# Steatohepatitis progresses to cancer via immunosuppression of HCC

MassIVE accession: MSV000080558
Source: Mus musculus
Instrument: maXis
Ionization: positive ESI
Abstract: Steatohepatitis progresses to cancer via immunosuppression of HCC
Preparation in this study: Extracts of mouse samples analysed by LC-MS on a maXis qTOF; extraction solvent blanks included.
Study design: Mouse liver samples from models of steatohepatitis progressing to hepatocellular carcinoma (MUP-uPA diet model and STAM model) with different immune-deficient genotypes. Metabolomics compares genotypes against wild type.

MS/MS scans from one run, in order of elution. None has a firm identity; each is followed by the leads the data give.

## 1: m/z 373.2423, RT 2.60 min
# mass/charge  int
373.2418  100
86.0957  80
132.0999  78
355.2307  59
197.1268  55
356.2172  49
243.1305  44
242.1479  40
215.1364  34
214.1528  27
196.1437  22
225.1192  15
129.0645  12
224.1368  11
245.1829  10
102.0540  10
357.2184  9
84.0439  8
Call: [M+H]+ of C17H32N4O5; a weak lead is Gln-Leu-Ile, CCC(C)C(NC(=O)C(CC(C)C)NC(=O)C(N)CCC(N)=O)C(=O)O or something close to it.
Candidates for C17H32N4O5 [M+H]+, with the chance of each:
Gln-Leu-Leu, CC(C)CC(NC(=O)C(CC(C)C)NC(=O)C(N)CCC(N)=O)C(=O)O 0.06
Gln-Ile-Leu, CCC(C)C(NC(=O)C(N)CCC(N)=O)C(=O)NC(CC(C)C)C(=O)O 0.04
Gln-Leu-Ile, CCC(C)C(NC(=O)C(CC(C)C)NC(=O)C(N)CCC(N)=O)C(=O)O 0.03
none of these 0.87
Peak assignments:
84.0439 = C4H6NO+
86.0957 = C5H12N+
102.0540 = C4H8NO2+
129.0645 = C5H9N2O2+
132.0999 = C6H14NO2+
196.1437 = C10H18N3O+
197.1268 = C10H17N2O2+
214.1528 = C10H20N3O2+
215.1364 = C10H19N2O3+
224.1368 = C11H18N3O2+
242.1479 = C11H20N3O3+
243.1305 = C11H19N2O4+
245.1829 = C12H25N2O3+
355.2307 = C17H31N4O4+
356.2172 = C17H30N3O5+
373.2418 = precursor

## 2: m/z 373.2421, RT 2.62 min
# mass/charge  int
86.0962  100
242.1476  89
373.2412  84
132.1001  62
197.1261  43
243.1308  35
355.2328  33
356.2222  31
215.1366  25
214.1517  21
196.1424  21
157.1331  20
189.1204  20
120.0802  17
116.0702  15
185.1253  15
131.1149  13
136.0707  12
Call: [M+H]+ of C17H32N4O5; a weak lead is Gln-Leu-Ile, CCC(C)C(NC(=O)C(CC(C)C)NC(=O)C(N)CCC(N)=O)C(=O)O or something close to it.
Peak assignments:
86.0962 = C5H12N+
116.0702 = C5H10NO2+
120.0802 = C8H10N+
132.1001 = C6H14NO2+
136.0707 = C3H10N3O3+
157.1331 = C8H17N2O+
185.1253 = C9H17N2O2+
189.1204 = C8H17N2O3+
196.1424 = C10H18N3O+
197.1261 = C10H17N2O2+
214.1517 = C10H20N3O2+
215.1366 = C10H19N2O3+
242.1476 = C11H20N3O3+
243.1308 = C11H19N2O4+
355.2328 = C17H31N4O4+
373.2412 = precursor

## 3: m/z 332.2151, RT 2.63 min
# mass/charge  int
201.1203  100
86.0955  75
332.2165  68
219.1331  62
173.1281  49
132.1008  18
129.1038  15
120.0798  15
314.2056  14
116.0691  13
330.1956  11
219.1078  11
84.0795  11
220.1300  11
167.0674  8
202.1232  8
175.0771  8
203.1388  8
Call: Tentative composition C15H30N3O5+.
Candidates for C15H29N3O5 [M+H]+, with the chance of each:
Ser-Leu-Leu, CC(C)CC(NC(=O)C(CC(C)C)NC(=O)C(N)CO)C(=O)O 0.14
Ser-Ile-Leu, CCC(C)C(NC(=O)C(N)CO)C(=O)NC(CC(C)C)C(=O)O 0.06
Ser-Leu-Ile, CCC(C)C(NC(=O)C(CC(C)C)NC(=O)C(N)CO)C(=O)O 0.05
Ser-Ile-Ile, CCC(C)C(NC(=O)C(NC(=O)C(N)CO)C(C)CC)C(=O)O 0.04
none of these 0.71
Peak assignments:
84.0795 = C5H10N+
86.0955 = C5H12N+
116.0691 = C5H10NO2+
120.0798 = C8H10N+
132.1008 = C6H14NO2+
173.1281 = C8H17N2O2+
201.1203 = C9H17N2O3+
203.1388 = C9H19N2O3+
219.1331 = C9H19N2O4+
220.1300 = C13H18NO2+
314.2056 = C15H28N3O4+
332.2165 = precursor

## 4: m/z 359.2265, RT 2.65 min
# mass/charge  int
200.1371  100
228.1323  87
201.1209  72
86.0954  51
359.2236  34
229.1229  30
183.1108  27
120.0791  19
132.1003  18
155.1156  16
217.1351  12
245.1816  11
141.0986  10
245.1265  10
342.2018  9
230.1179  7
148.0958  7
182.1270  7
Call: Ion C16H31N4O5+, likely [M+H]+ of C16H30N4O5; structure open.
Candidates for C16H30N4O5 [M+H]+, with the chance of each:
Asn-Ile-Ile, CCC(C)C(NC(=O)C(NC(=O)C(N)CC(N)=O)C(C)CC)C(=O)O 0.07
Asn-Leu-Leu, CC(C)CC(NC(=O)C(CC(C)C)NC(=O)C(N)CC(N)=O)C(=O)O 0.05
none of these 0.88
Peak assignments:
86.0954 = C5H12N+
120.0791 = C8H10N+
132.1003 = C6H14NO2+
148.0958 = C6H14NO3+
155.1156 = C8H15N2O+
182.1270 = C9H16N3O+
183.1108 = C9H15N2O2+
200.1371 = C9H18N3O2+
201.1209 = C9H17N2O3+
228.1323 = C10H18N3O3+
245.1265 = C14H17N2O2+
245.1816 = C12H25N2O3+
342.2018 = C16H28N3O5+
359.2236 = precursor

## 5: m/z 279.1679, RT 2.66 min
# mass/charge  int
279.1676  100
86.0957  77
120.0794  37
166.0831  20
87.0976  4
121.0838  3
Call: Tentative composition C15H23N2O3+. Class: Carboxylic acids and derivatives.
Peak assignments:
86.0957 = C5H12N+
120.0794 = C8H10N+
166.0831 = C9H12NO2+
279.1676 = precursor

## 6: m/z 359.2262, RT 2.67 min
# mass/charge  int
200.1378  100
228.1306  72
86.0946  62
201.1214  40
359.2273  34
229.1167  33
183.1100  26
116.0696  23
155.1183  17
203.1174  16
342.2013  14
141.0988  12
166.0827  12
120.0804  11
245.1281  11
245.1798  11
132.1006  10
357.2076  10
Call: Ion C16H31N4O5+, likely [M+H]+ of C16H30N4O5; structure open. Class: Polypeptides.
Candidates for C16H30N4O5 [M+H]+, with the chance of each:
Asn-Ile-Ile, CCC(C)C(NC(=O)C(NC(=O)C(N)CC(N)=O)C(C)CC)C(=O)O 0.07
Asn-Leu-Leu, CC(C)CC(NC(=O)C(CC(C)C)NC(=O)C(N)CC(N)=O)C(=O)O 0.05
none of these 0.88
Peak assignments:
86.0946 = C5H12N+
116.0696 = C5H10NO2+
120.0804 = C8H10N+
132.1006 = C6H14NO2+
183.1100 = C9H15N2O2+
200.1378 = C9H18N3O2+
201.1214 = C9H17N2O3+
228.1306 = C10H18N3O3+
229.1167 = C10H17N2O4+
245.1281 = C14H17N2O2+
342.2013 = C16H28N3O5+
359.2273 = precursor

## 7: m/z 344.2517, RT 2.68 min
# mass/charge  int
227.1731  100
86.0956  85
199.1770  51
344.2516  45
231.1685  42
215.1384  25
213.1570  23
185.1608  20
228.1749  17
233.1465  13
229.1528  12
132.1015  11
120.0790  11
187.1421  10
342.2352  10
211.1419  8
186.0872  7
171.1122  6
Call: [M+H]+ of C17H33N3O4; a weak lead is Leu-Ile-Val, CCC(C)C(NC(=O)C(N)CC(C)C)C(=O)NC(C(=O)O)C(C)C or something close to it.
Peak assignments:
86.0956 = C5H12N+
120.0790 = C8H10N+
132.1015 = C6H14NO2+
171.1122 = C8H15N2O2+
187.1421 = C9H19N2O2+
199.1770 = C11H23N2O+
211.1419 = C11H19N2O2+
213.1570 = C11H21N2O2+
215.1384 = C10H19N2O3+
227.1731 = C12H23N2O2+
229.1528 = C11H21N2O3+
231.1685 = C11H23N2O3+
233.1465 = C10H21N2O4+
344.2516 = precursor

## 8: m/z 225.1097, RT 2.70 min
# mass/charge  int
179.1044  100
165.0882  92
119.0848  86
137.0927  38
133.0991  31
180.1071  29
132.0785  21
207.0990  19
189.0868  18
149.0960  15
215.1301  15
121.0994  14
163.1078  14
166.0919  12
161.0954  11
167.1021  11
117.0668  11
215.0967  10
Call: Ion C12H17O4+, likely [M+H]+ of C12H16O4; structure open.
Peak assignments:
119.0848 = C9H11+
121.0994 = C9H13+
133.0991 = C10H13+
149.0960 = C10H13O+
161.0954 = C11H13O+
165.0882 = C10H13O2+
179.1044 = C11H15O2+
207.0990 = C12H15O3+

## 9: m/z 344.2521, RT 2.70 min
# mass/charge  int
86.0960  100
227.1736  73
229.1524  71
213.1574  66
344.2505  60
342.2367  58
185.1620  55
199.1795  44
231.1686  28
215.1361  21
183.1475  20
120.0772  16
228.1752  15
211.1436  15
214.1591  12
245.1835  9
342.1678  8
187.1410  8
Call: [M+H]+ of C17H33N3O4; a weak lead is Leu-Ile-Val, CCC(C)C(NC(=O)C(N)CC(C)C)C(=O)NC(C(=O)O)C(C)C or something close to it.
Peak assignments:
86.0960 = C5H12N+
183.1475 = C10H19N2O+
185.1620 = C10H21N2O+
187.1410 = C9H19N2O2+
199.1795 = C11H23N2O+
211.1436 = C11H19N2O2+
213.1574 = C11H21N2O2+
215.1361 = C10H19N2O3+
227.1736 = C12H23N2O2+
229.1524 = C11H21N2O3+
231.1686 = C11H23N2O3+
245.1835 = C12H25N2O3+
344.2505 = precursor

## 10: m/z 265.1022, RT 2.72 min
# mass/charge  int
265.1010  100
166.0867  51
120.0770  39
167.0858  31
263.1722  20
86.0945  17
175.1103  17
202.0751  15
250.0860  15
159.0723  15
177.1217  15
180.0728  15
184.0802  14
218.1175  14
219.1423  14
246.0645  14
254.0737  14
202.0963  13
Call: By mass alone: 86.0945 C5H12N+. Often a marker: 86.0945 (leucine or isoleucine immonium); isomers are possible. Formula: undetermined. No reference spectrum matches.

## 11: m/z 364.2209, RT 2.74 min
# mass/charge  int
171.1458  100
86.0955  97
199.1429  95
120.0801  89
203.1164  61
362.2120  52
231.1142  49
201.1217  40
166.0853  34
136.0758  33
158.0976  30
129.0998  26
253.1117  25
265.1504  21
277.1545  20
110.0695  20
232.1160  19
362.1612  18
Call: By mass alone: 120.0801 C8H10N+, 86.0955 C5H12N+. Often a marker: 120.0801 (phenylalanine immonium), 86.0955 (leucine or isoleucine immonium); isomers are possible. Formula: undetermined. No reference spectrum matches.

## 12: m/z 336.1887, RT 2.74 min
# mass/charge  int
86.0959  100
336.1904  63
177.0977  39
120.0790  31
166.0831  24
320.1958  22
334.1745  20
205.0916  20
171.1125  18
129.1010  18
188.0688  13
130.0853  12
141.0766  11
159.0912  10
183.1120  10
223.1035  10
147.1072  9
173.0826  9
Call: Tentative composition C17H26N3O4+.
Candidates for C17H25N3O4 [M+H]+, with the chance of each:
Leu-Gly-Phe, CC(C)CC(N)C(=O)NCC(=O)NC(Cc1ccccc1)C(=O)O 0.38
Gly-Leu-Phe, CC(C)CC(NC(=O)CN)C(=O)NC(Cc1ccccc1)C(=O)O 0.05
Ile-Gly-Phe, CCC(C)C(N)C(=O)NCC(=O)NC(Cc1ccccc1)C(=O)O 0.04
none of these 0.53
Peak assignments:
86.0959 = C5H12N+
120.0790 = C8H10N+
129.1010 = C6H13N2O+
130.0853 = C6H12NO2+
159.0912 = C10H11N2+
166.0831 = C9H12NO2+
171.1125 = C8H15N2O2+
183.1120 = C9H15N2O2+
188.0688 = C11H10NO2+
223.1035 = C11H15N2O3+
336.1904 = precursor

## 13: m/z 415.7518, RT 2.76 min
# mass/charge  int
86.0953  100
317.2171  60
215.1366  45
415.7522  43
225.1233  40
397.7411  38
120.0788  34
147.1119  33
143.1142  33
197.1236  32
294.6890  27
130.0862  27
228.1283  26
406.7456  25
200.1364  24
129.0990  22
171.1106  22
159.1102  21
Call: Losses from the precursor: H2O to 397.7411. By mass alone: 130.0862 C6H12NO2+, 86.0953 C5H12N+. Often a marker: 86.0953 (leucine or isoleucine immonium); isomers are possible. Formula: undetermined. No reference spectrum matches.

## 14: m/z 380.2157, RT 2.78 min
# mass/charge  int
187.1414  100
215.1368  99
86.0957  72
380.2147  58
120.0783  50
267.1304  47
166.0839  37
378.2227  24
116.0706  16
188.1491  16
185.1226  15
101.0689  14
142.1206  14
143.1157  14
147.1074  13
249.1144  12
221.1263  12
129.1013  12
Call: Ion C19H30N3O5+, likely [M+H]+ of C19H29N3O5; structure open. This scan alone may not settle the call.
Candidates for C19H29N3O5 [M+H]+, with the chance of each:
Thr-Ile-Phe, CCC(C)C(NC(=O)C(N)C(C)O)C(=O)NC(Cc1ccccc1)C(=O)O 0.11
Thr-Leu-Phe, CC(C)CC(NC(=O)C(N)C(C)O)C(=O)NC(Cc1ccccc1)C(=O)O 0.06
Leu-Thr-Phe, CC(C)CC(N)C(=O)NC(C(=O)NC(Cc1ccccc1)C(=O)O)C(C)O 0.04
none of these 0.79
Peak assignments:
86.0957 = C5H12N+
101.0689 = C4H9N2O+
116.0706 = C5H10NO2+
120.0783 = C8H10N+
129.1013 = C6H13N2O+
142.1206 = C8H16NO+
143.1157 = C7H15N2O+
166.0839 = C9H12NO2+
187.1414 = C9H19N2O2+
215.1368 = C10H19N2O3+
221.1263 = C12H17N2O2+
267.1304 = C13H19N2O4+
380.2147 = precursor

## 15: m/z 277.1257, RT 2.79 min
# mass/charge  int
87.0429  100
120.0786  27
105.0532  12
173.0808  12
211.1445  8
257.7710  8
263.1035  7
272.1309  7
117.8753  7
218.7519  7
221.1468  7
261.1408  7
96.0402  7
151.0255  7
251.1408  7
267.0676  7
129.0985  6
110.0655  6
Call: By mass alone: 105.0532 C4H9O3+, 87.0429 C4H7O2+. Formula: undetermined. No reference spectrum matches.

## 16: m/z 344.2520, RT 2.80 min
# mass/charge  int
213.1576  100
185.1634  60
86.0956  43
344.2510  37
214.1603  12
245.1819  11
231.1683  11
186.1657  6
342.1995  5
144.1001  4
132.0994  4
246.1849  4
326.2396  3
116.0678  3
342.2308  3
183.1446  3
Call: [M+H]+ of C17H33N3O4; a weak lead is Ile-Val-Leu, CCC(C)C(N)C(=O)NC(C(=O)NC(CC(C)C)C(=O)O)C(C)C or something close to it. Class: Polypeptides.
Peak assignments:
86.0956 = C5H12N+
185.1634 = C10H21N2O+
213.1576 = C11H21N2O2+
231.1683 = C11H23N2O3+
245.1819 = C12H25N2O3+
344.2510 = precursor

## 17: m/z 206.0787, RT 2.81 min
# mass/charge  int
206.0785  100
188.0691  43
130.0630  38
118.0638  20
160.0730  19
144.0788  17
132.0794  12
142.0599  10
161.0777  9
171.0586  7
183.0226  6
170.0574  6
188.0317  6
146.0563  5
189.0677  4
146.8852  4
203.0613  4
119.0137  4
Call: Likely Indolelactic acid, O=C(O)C(O)Cc1c[nH]c2ccccc12 (C11H11NO3, [M+H]+). Class: Indoles and derivatives.
Candidates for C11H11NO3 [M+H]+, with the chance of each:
Indolelactic acid, O=C(O)C(O)Cc1c[nH]c2ccccc12 0.87
none of these 0.13
Peak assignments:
118.0638 = C8H8N+ from *c1c[nH]c2ccccc12
130.0630 = C9H8N+ indolylmethyl (quinolinium)
132.0794 = C9H10N+ from *Cc1c[nH]c2ccccc12
144.0788 = C10H10N+
160.0730 = C10H10NO+
170.0574 = C11H8NO+
188.0691 = C11H10NO2+
206.0785 = precursor

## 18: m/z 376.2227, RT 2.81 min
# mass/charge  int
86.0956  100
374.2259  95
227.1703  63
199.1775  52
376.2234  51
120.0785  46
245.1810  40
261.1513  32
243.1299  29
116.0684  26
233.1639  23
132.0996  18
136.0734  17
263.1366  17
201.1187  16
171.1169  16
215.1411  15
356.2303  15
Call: [M+H]+ of C20H29N3O4; a weak lead is Leu-Phe-Pro, CC(C)CC(N)C(=O)NC(Cc1ccccc1)C(=O)N1CCCC1C(=O)O or something close to it. This scan alone may not settle the call.
Peak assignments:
86.0956 = C5H12N+
116.0684 = C5H10NO2+
120.0785 = C8H10N+
132.0996 = C6H14NO2+
136.0734 = C8H10NO+
171.1169 = C13H15+
199.1775 = C11H23N2O+
215.1411 = C15H19O+
233.1639 = C14H21N2O+
243.1299 = C11H19N2O4+
263.1366 = C14H19N2O3+
376.2234 = precursor

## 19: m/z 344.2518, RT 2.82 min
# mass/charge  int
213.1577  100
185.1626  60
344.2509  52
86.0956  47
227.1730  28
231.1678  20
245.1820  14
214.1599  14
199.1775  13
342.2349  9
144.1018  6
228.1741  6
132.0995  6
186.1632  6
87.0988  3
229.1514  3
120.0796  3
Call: [M+H]+ of C17H33N3O4; a weak lead is Ile-Val-Leu, CCC(C)C(N)C(=O)NC(C(=O)NC(CC(C)C)C(=O)O)C(C)C or something close to it. Class: Polypeptides.
Peak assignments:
86.0956 = C5H12N+
132.0995 = C6H14NO2+
144.1018 = C7H14NO2+
185.1626 = C10H21N2O+
199.1775 = C11H23N2O+
213.1577 = C11H21N2O2+
227.1730 = C12H23N2O2+
231.1678 = C11H23N2O3+
245.1820 = C12H25N2O3+
344.2509 = precursor

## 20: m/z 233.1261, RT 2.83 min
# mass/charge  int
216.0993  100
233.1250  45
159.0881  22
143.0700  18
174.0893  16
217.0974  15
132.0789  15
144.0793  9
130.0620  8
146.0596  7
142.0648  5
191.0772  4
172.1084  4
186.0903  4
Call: Likely Tryptophan ethyl ester, CCOC(=O)C(N)Cc1c[nH]c2ccccc12 (C13H16N2O2, [M+H]+). Class: Carboxylic acids and derivatives.
Candidates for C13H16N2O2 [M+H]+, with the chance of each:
Tryptophan ethyl ester, CCOC(=O)C(N)Cc1c[nH]c2ccccc12 0.84
none of these 0.16
Peak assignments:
132.0789 = C9H10N+ from *Cc1c[nH]c2ccccc12
142.0648 = C10H8N+
144.0793 = C10H10N+
146.0596 = C9H8NO+
174.0893 = C11H12NO+
216.0993 = C13H14NO2+
233.1250 = precursor

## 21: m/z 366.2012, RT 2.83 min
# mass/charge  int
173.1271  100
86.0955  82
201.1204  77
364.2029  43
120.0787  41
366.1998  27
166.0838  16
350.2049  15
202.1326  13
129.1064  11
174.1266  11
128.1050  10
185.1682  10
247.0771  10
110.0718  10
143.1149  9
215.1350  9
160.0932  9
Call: Tentative composition C18H28N3O5+.
Candidates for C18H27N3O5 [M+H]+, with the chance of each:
Ser-Leu-Phe, CC(C)CC(NC(=O)C(N)CO)C(=O)NC(Cc1ccccc1)C(=O)O 0.14
Leu-Ser-Phe, CC(C)CC(N)C(=O)NC(CO)C(=O)NC(Cc1ccccc1)C(=O)O 0.12
Ser-Ile-Phe, CCC(C)C(NC(=O)C(N)CO)C(=O)NC(Cc1ccccc1)C(=O)O 0.11
CC(C)CC(NC(=O)C(O)CN)C(=O)NC(Cc1ccccc1)C(=O)O 0.07
Thr-Val-Phe, CC(C)C(NC(=O)C(N)C(C)O)C(=O)NC(Cc1ccccc1)C(=O)O 0.04
none of these 0.52
Peak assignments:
86.0955 = C5H12N+
120.0787 = C8H10N+
128.1050 = C7H14NO+
166.0838 = C9H12NO2+
173.1271 = C8H17N2O2+
174.1266 = C12H16N+
201.1204 = C9H17N2O3+
202.1326 = C12H16N3+
215.1350 = C10H19N2O3+
366.1998 = precursor

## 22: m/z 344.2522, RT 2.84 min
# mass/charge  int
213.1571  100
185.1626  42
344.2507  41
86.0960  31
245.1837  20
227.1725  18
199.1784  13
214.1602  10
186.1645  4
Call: Ion C17H34N3O4+, likely [M+H]+ of C17H33N3O4; structure open.
Peak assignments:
86.0960 = C5H12N+
185.1626 = C10H21N2O+
199.1784 = C11H23N2O+
213.1571 = C11H21N2O2+
227.1725 = C12H23N2O2+
245.1837 = C12H25N2O3+
344.2507 = precursor

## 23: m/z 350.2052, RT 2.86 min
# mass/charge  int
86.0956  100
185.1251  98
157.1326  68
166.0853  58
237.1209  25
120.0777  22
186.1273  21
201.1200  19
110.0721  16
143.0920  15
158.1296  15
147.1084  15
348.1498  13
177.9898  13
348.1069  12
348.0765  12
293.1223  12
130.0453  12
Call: Tentative composition C18H28N3O4+.
Candidates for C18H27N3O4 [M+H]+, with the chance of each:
Leu-Ala-Phe, CC(C)CC(N)C(=O)NC(C)C(=O)NC(Cc1ccccc1)C(=O)O 0.14
Ile-Ala-Phe, CCC(C)C(N)C(=O)NC(C)C(=O)NC(Cc1ccccc1)C(=O)O 0.11
Ala-Leu-Phe, CC(C)CC(NC(=O)C(C)N)C(=O)NC(Cc1ccccc1)C(=O)O 0.11
Ala-Ile-Phe, CCC(C)C(NC(=O)C(C)N)C(=O)NC(Cc1ccccc1)C(=O)O 0.08
none of these 0.56
Peak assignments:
86.0956 = C5H12N+
157.1326 = C8H17N2O+
166.0853 = C9H12NO2+
185.1251 = C9H17N2O2+
201.1200 = C9H17N2O3+
237.1209 = C12H17N2O3+

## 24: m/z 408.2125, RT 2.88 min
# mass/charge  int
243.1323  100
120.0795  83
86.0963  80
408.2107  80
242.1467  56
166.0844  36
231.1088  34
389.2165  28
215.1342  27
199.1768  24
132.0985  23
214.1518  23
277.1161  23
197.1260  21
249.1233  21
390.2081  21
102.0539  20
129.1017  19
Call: [M+H]+ of C20H29N3O6; a weak lead is Glu-Ile-Phe, CCC(C)C(NC(=O)C(N)CCC(=O)O)C(=O)NC(Cc1ccccc1)C(=O)O or something close to it.
Candidates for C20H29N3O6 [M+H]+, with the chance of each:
Glu-Leu-Phe, CC(C)CC(NC(=O)C(N)CCC(=O)O)C(=O)NC(Cc1ccccc1)C(=O)O 0.07
Leu-Glu-Phe, CC(C)CC(N)C(=O)NC(CCC(=O)O)C(=O)NC(Cc1ccccc1)C(=O)O 0.06
Glu-Ile-Phe, CCC(C)C(NC(=O)C(N)CCC(=O)O)C(=O)NC(Cc1ccccc1)C(=O)O 0.04
Ile-Glu-Phe, CCC(C)C(N)C(=O)NC(CCC(=O)O)C(=O)NC(Cc1ccccc1)C(=O)O 0.03
Glu-Phe-Leu, CC(C)CC(NC(=O)C(Cc1ccccc1)NC(=O)C(N)CCC(=O)O)C(=O)O 0.03
none of these 0.77
Peak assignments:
86.0963 = C5H12N+
102.0539 = C4H8NO2+
120.0795 = C8H10N+
129.1017 = C6H13N2O+
166.0844 = C9H12NO2+
197.1260 = C10H17N2O2+
199.1768 = C11H23N2O+
214.1518 = C10H20N3O2+
231.1088 = C13H15N2O2+
242.1467 = C11H20N3O3+
243.1323 = C11H19N2O4+
277.1161 = C14H17N2O4+
408.2107 = precursor

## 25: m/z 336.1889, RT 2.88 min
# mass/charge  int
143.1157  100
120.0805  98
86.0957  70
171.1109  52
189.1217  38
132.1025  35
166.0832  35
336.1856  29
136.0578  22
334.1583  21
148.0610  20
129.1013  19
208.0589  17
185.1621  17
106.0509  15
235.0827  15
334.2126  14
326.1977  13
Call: Tentative composition C17H26N3O4+.
Candidates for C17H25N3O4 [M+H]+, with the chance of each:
Gly-Leu-Phe, CC(C)CC(NC(=O)CN)C(=O)NC(Cc1ccccc1)C(=O)O 0.21
Leu-Gly-Phe, CC(C)CC(N)C(=O)NCC(=O)NC(Cc1ccccc1)C(=O)O 0.12
Phe-Gly-Leu, CC(C)CC(NC(=O)CNC(=O)C(N)Cc1ccccc1)C(=O)O 0.07
Ile-Gly-Phe, CCC(C)C(N)C(=O)NCC(=O)NC(Cc1ccccc1)C(=O)O 0.05
Gly-Ile-Phe, CCC(C)C(NC(=O)CN)C(=O)NC(Cc1ccccc1)C(=O)O 0.04
none of these 0.51
Peak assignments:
86.0957 = C5H12N+
120.0805 = C8H10N+
129.1013 = C6H13N2O+
136.0578 = C4H10NO4+
143.1157 = C7H15N2O+
166.0832 = C9H12NO2+
171.1109 = C8H15N2O2+
185.1621 = C10H21N2O+
189.1217 = C8H17N2O3+
208.0589 = C10H10NO4+
336.1856 = precursor
